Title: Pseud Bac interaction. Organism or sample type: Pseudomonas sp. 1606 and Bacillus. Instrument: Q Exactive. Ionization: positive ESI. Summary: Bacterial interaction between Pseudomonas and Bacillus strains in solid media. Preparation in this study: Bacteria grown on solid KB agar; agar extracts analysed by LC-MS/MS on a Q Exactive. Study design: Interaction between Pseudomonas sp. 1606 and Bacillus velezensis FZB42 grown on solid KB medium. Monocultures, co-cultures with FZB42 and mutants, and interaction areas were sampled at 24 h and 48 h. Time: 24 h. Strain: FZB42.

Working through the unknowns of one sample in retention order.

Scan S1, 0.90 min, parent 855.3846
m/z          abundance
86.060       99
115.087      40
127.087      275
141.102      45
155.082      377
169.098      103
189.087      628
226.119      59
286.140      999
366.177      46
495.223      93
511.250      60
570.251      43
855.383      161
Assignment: By mass alone: 169.098 C8H13N2O2+, 86.060 C4H8NO+. No formula scored well. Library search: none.

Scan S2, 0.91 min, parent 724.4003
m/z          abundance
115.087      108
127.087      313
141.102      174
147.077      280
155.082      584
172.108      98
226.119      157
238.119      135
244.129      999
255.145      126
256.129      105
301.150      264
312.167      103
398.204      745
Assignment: By mass alone: 172.108 C7H14N3O2+, 147.077 C5H11N2O3+, 141.102 C7H13N2O+, 115.087 C5H11N2O+. No formula scored well. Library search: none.

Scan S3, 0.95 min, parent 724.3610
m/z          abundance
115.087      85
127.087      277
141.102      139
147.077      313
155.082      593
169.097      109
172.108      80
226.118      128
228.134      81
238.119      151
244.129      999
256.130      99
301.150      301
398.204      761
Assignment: By mass alone: 172.108 C7H14N3O2+, 169.097 C8H13N2O2+, 147.077 C5H11N2O3+, 115.087 C5H11N2O+. Candidate ion formulas, none certain: C30H54N5O15+ 0.10. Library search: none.

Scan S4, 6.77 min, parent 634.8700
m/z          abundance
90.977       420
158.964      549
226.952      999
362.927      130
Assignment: Reads as inorganic or metal-containing ion.
